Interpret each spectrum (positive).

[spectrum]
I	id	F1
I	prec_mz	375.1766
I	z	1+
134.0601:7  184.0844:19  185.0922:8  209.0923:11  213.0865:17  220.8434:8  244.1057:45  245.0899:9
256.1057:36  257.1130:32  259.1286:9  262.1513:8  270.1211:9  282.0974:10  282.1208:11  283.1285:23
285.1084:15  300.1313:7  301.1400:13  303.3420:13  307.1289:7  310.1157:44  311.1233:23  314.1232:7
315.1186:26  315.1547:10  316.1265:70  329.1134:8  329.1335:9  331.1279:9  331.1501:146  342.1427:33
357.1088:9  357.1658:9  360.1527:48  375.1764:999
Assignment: Likely formula C16H26N2O8 ([M+H]+, ion C16H27N2O8+). Eluted at 1.3 min.
Annotated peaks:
134.0601 C8H8NO+
184.0844 C8H12N2O3+•
185.0922 C8H13N2O3+
209.0923 C10H13N2O3+
244.1057 C10H16N2O5+•
256.1057 C11H16N2O5+•
282.0974 C13H16NO6+ (loss of C3H11NO2)
285.1084 C12H17N2O6+ (loss of C4H10O2)
301.1400 C13H21N2O6+ (loss of C3H6O2)
307.1289 C15H19N2O5+ (loss of CH8O3)
315.1186 C13H19N2O7+ (loss of C3H8O)
316.1265 C13H20N2O7+•
331.1501 C14H23N2O7+ (loss of C2H4O)
342.1427 C15H22N2O7+•
357.1658 C16H25N2O7+ (loss of H2O)
360.1527 C15H24N2O8+•
375.1764 C16H27N2O8+ (precursor)

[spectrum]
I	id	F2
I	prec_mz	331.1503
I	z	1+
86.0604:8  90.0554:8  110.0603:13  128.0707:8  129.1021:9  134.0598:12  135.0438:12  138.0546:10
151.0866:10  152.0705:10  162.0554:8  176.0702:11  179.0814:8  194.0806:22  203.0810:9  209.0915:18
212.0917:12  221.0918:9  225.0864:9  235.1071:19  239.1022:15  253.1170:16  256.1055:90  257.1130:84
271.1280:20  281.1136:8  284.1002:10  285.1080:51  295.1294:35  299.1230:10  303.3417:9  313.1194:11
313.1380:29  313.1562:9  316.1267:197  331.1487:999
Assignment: Tentative formulas, best first: C14H23N2O7+ 0.82. If right, neutral C14H22N2O7, [M+H]+. If C14H23N2O7+: peaks explained: 295.1294 C14H19N2O5+, 285.1080 C12H17N2O6+, 281.1136 C13H17N2O5+, 257.1130 C11H17N2O5+, 221.0918 C11H13N2O3+, 212.0917 C10H14NO4+, 179.0814 C9H11N2O2+, 176.0702 C10H10NO2+, 162.0554 C9H8NO2+, 152.0705 C8H10NO2+, 151.0866 C8H11N2O+, 138.0546 C7H8NO2+, 135.0438 C8H7O2+, 134.0598 C8H8NO+, 129.1021 C6H13N2O+, 128.0707 C6H10NO2+, 110.0603 C6H8NO+, 90.0554 C3H8NO2+, 86.0604 C4H8NO+. Losses from the precursor: 2 H2O to 295.1294. Eluted at 1.3 min.

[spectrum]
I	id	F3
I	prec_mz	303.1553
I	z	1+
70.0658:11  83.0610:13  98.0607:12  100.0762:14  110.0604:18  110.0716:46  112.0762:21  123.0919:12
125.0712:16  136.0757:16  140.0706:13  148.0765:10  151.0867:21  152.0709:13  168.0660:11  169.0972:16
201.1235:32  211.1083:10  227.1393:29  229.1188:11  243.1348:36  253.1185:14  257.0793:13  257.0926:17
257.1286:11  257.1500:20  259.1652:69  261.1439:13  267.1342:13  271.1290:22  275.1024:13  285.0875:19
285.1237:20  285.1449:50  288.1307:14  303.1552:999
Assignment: Likely formula C13H22N2O6 ([M+H]+, ion C13H23N2O6+). Eluted at 1.3 min.
Annotated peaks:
70.0658 C4H8N+
83.0610 C4H7N2+
98.0607 C5H8NO+
100.0762 C5H10NO+
110.0604 C6H8NO+
112.0762 C6H10NO+
123.0919 C7H11N2+
125.0712 C6H9N2O+
136.0757 C8H10NO+
140.0706 C7H10NO2+
148.0765 C9H10NO+
151.0867 C8H11N2O+
152.0709 C8H10NO2+
168.0660 C8H10NO3+
169.0972 C8H13N2O2+
201.1235 C9H17N2O3+
211.1083 C10H15N2O3+ (loss of C3H8O3)
227.1393 C11H19N2O3+ (loss of C2H4O3)
229.1188 C10H17N2O4+ (loss of C3H6O2)
243.1348 C11H19N2O4+ (loss of C2H4O2)
253.1185 C12H17N2O4+ (loss of CH6O2)
257.1500 C12H21N2O4+ (loss of CH2O2)
259.1652 C12H23N2O4+ (loss of CO2)
267.1342 C13H19N2O4+ (loss of 2 H2O)
271.1290 C12H19N2O5+ (loss of CH4O)
285.1449 C13H21N2O5+ (loss of H2O)
303.1552 C13H23N2O6+ (precursor)

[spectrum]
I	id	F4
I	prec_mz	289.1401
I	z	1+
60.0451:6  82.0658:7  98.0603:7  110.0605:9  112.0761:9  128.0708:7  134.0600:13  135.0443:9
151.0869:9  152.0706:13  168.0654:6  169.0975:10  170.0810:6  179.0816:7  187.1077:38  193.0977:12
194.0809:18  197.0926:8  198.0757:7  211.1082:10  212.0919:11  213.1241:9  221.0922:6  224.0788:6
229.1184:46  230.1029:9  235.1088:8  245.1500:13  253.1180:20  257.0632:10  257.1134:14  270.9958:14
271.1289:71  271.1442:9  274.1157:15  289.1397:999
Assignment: Likely formula C12H20N2O6 ([M+H]+, ion C12H21N2O6+). Eluted at 0.8 min.
Annotated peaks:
60.0451 C2H6NO+
82.0658 C5H8N+
98.0603 C5H8NO+
110.0605 C6H8NO+
112.0761 C6H10NO+
128.0708 C6H10NO2+
134.0600 C8H8NO+
135.0443 C8H7O2+
151.0869 C8H11N2O+
152.0706 C8H10NO2+
168.0654 C8H10NO3+
169.0975 C8H13N2O2+
170.0810 C8H12NO3+
179.0816 C9H11N2O2+
187.1077 C8H15N2O3+
193.0977 C10H13N2O2+ (loss of C2H8O4)
194.0809 C10H12NO3+ (loss of C2H9NO3)
197.0926 C9H13N2O3+ (loss of C3H8O3)
211.1082 C10H15N2O3+ (loss of C2H6O3)
212.0919 C10H14NO4+ (loss of C2H7NO2)
213.1241 C10H17N2O3+ (loss of C2H4O3)
221.0922 C11H13N2O3+ (loss of CH8O3)
229.1184 C10H17N2O4+ (loss of C2H4O2)
230.1029 C10H16NO5+ (loss of C2H5NO)
235.1088 C12H15N2O3+ (loss of 3 H2O)
245.1500 C11H21N2O4+ (loss of CO2)
257.1134 C11H17N2O5+ (loss of CH4O)
271.1289 C12H19N2O5+ (loss of H2O)
289.1397 C12H21N2O6+ (precursor)

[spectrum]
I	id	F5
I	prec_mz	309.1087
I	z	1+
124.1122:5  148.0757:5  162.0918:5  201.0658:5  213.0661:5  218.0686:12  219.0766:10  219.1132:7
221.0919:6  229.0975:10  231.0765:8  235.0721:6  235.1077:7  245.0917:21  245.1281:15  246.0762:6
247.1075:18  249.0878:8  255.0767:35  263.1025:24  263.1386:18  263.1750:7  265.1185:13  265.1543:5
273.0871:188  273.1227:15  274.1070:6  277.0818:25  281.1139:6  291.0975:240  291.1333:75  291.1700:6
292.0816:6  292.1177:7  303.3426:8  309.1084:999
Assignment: Likely formula C14H16N2O6 ([M+H]+, ion C14H17N2O6+). Eluted at 1.5 min.
Annotated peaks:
219.0766 C11H11N2O3+ (loss of C3H6O3)
229.0975 C13H13N2O2+ (loss of CH4O4)
247.1075 C13H15N2O3+ (loss of CH2O3)
255.0767 C14H11N2O3+ (loss of 3 H2O)
263.1025 C13H15N2O4+ (loss of CH2O2)
265.1185 C13H17N2O4+ (loss of CO2)
273.0871 C14H13N2O4+ (loss of 2 H2O)
277.0818 C13H13N2O5+ (loss of CH4O)
291.0975 C14H15N2O5+ (loss of H2O)
309.1084 C14H17N2O6+ (precursor)

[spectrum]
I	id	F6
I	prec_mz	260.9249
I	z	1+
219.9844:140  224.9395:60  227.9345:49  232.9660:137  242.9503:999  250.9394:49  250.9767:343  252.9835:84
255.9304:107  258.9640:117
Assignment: Reads as inorganic or metal-containing ion. Eluted at 0.7 min.

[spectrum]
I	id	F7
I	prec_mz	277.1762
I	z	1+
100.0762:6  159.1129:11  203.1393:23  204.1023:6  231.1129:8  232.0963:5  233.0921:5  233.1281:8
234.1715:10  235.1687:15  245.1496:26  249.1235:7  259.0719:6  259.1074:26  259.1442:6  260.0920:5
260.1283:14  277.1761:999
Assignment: Losses from the precursor: HNCO to 234.1715. By mass alone: 100.0762 C5H10NO+. Eluted at 1.1 min.

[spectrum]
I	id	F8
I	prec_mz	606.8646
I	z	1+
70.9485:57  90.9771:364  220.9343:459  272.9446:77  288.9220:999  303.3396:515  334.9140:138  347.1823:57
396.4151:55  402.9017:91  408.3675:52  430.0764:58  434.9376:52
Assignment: Reads as inorganic or metal-containing ion. Eluted at 0.7 min.

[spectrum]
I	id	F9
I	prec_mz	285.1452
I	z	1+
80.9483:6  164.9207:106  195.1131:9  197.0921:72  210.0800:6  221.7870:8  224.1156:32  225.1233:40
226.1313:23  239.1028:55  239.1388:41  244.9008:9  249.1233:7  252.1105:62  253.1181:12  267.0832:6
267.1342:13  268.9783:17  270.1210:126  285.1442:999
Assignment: Likely Palythene, CC=CNC1=C(OC)C(=NCC(=O)O)CC(O)(CO)C1 (C13H20N2O5, [M+H]+). Eluted at 0.9 min.
Annotated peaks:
195.1131 C10H15N2O2+ (loss of C3H6O3)
197.0921 C9H13N2O3+ (loss of C4H8O2)
224.1156 C11H16N2O3+•
225.1233 C11H17N2O3+ (piece *N=C1CC(O)(CO)CC(NC=CC)=C1OC)
226.1313 C11H18N2O3+•
239.1028 C11H15N2O4+ (loss of C2H6O)
249.1233 C13H17N2O3+ (loss of 2 H2O)
252.1105 C12H16N2O4+•
267.1342 C13H19N2O4+ (loss of H2O)
270.1210 C12H18N2O5+•
285.1442 C13H21N2O5+ (precursor)
Structure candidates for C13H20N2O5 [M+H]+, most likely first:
Palythene, CC=CNC1=C(OC)C(=NCC(=O)O)CC(O)(CO)C1 0.74
not listed 0.26

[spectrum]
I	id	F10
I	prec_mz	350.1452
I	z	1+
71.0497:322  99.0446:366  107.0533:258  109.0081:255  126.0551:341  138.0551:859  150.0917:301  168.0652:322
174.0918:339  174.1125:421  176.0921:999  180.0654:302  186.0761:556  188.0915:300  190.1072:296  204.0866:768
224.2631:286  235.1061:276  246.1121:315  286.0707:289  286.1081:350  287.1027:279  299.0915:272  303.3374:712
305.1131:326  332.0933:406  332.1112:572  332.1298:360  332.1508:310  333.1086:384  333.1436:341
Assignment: Ion formula probably C14H24NO9+. Eluted at 1.2 min.
Annotated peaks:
71.0497 C4H7O+
99.0446 C5H7O2+
126.0551 C6H8NO2+
138.0551 C7H8NO2+
150.0917 C9H12NO+
168.0652 C8H10NO3+
174.0918 C11H12NO+
174.1125 C8H16NO3+
176.0921 C7H14NO4+
180.0654 C9H10NO3+
186.0761 C8H12NO4+
188.0915 C8H14NO4+
190.1072 C8H16NO4+
204.0866 C8H14NO5+
332.1112 C14H20O9+•
333.1436 C14H23NO8+•
Structure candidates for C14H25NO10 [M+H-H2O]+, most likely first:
CC(=O)NC1C(O)OC(CO)C(O)C1OC1OC(C)C(O)C(O)C1O 0.10
not listed 0.90

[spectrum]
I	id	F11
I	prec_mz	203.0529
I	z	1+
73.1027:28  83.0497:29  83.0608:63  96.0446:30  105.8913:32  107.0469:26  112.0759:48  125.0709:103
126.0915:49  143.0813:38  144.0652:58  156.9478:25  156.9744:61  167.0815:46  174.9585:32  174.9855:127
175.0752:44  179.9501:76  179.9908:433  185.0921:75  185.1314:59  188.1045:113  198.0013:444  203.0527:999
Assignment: By mass alone: 96.0446 C5H6NO+, 83.0608 C4H7N2+. Eluted at 0.8 min.

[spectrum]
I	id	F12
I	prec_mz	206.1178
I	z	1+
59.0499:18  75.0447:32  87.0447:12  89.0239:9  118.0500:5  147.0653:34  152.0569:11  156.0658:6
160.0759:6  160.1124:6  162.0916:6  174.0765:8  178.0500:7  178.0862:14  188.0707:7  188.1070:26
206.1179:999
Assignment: Ion formula probably C12H16NO2+. Eluted at 1.2 min.
Annotated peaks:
59.0499 C3H7O+
75.0447 C3H7O2+
87.0447 C4H7O2+
160.0759 C10H10NO+ (loss of C2H6O)
160.1124 C11H14N+ (loss of CH2O2)
162.0916 C10H12NO+ (loss of C2H4O)
178.0862 C10H12NO2+ (loss of C2H4)
188.1070 C12H14NO+ (loss of H2O)
206.1179 C12H16NO2+ (precursor)

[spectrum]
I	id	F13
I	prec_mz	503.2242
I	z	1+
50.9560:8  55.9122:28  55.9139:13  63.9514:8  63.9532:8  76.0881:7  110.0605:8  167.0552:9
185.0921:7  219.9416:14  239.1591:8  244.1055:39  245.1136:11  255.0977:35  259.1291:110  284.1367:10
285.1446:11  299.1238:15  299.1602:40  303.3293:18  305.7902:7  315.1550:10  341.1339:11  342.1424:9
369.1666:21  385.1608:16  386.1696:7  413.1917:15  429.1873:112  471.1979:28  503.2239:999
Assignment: Tentative formulas, best first: C22H35N2O11+ 0.17. By mass alone: 110.0605 C6H8NO+. Eluted at 1.4 min.

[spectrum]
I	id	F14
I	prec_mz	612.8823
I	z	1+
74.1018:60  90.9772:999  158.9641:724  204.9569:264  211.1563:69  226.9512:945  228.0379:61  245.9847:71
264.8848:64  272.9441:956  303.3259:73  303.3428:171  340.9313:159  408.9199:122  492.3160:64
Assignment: Reads as inorganic or metal-containing ion. Eluted at 0.7 min.

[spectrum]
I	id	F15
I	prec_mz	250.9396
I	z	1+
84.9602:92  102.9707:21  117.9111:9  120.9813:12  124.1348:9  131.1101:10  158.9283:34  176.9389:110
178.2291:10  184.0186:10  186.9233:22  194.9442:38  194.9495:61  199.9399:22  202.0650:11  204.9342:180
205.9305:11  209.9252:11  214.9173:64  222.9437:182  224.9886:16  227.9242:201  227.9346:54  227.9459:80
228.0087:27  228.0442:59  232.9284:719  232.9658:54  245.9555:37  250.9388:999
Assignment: Reads as inorganic or metal-containing ion. Eluted at 0.7 min.

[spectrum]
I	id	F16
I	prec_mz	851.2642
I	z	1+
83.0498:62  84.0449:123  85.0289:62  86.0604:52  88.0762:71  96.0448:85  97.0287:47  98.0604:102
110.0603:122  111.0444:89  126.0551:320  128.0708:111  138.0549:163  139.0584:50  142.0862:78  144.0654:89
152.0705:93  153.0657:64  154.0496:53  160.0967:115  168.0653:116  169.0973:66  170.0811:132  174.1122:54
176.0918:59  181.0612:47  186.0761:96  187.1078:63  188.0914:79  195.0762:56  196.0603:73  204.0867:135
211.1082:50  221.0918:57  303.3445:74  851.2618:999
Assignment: By mass alone: 144.0654 C6H10NO3+, 128.0708 C6H10NO2+, 126.0551 C6H8NO2+, 111.0444 C6H7O2+, 110.0603 C6H8NO+, 98.0604 C5H8NO+, 97.0287 C5H5O2+, 96.0448 C5H6NO+, 88.0762 C4H10NO+, 86.0604 C4H8NO+, 85.0289 C4H5O2+, 84.0449 C4H6NO+, 83.0498 C5H7O+. Possible markers: 84.0449 (glutamate or glutamine fragment). Eluted at 0.8 min.

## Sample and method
Listed for the study as a whole: Synechococcus, environmental samples
Mass spectrometer: Orbitrap QExactive HF
Preparation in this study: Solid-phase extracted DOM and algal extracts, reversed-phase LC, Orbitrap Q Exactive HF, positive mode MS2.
Material: mixture of algal extract and marine DOM
Study: DOM Interlab-LCMS 2021 - lab15
